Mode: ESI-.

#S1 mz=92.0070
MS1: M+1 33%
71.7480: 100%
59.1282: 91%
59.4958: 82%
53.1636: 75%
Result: Best ion formula, uncertain: C2H3O4-. What was isolated is the M+1 isotope of that ion. Observed at 6.1 min. CE 57.

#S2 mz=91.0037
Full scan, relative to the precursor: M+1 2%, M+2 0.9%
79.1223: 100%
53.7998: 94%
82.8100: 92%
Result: Best ion formula, uncertain: C2H3O4-. This scan alone may not settle the call. Much of the strong signal is not assigned to this ion. Observed at 6.2 min. CE 57.

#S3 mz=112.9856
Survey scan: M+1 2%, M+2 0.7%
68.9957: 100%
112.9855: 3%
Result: [M-H]- of C2HF3O2; best candidate, uncertain: Trifluoroacetic acid, O=C(O)C(F)(F)F. Class: Carboxylic acids and derivatives. This scan alone may not settle the call. Confidence 0.51. Observed at 6.2 min. CE 57.
Fragment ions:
68.9957 CF3- (CO2 lost)
112.9855 C2F3O2- (precursor)
Chance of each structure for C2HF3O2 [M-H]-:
Trifluoroacetic acid, O=C(O)C(F)(F)F, p=0.51
2,2-difluoro-2-hydroxyacetyl fluoride, O=C(F)C(O)(F)F, p=0.08
difluoromethyl carbonofluoridate, O=C(F)OC(F)F, p=0.03
not listed, p=0.38

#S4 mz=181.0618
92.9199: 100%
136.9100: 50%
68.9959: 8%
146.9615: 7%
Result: Reads as inorganic or metal-containing ion. Confidence 0.80. The spectrum may be mixed. Observed at 6.2 min. CE 57.

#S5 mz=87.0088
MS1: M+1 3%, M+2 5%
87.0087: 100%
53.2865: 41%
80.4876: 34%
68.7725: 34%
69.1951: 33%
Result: Best ion formula, uncertain: C3H3O3-. This scan alone may not settle the call. Much of the strong signal is not assigned to this ion. Observed at 6.2 min. CE 57.

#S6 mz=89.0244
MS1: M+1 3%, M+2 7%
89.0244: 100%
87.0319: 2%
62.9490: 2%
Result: The ion is C3H5O3-. This scan alone may not settle the call. Observed at 6.2 min. CE 57.

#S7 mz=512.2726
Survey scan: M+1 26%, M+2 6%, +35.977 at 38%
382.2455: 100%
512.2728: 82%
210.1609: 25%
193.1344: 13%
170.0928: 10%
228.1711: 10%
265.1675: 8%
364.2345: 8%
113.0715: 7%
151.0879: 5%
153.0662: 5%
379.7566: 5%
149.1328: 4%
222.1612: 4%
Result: No annotation. Observed at 6.2 min. CE 57.

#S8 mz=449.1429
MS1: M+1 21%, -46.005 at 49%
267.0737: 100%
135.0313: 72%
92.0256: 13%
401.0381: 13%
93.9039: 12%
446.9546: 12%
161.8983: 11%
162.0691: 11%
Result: Not annotated. Observed at 6.2 min. CE 57.

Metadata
Sample origin: Homo sapiens
Acquired on: Thermo Q Exactive HF hybrid Orbitrap
Preparation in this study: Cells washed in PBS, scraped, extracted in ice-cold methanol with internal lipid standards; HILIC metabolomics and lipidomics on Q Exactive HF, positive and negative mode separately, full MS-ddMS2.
Time: 4 days
Strain: A549
Material: A549 cells
Treatment: mock infection (DMEM only)
Sample metadata: genotype: Human
Study: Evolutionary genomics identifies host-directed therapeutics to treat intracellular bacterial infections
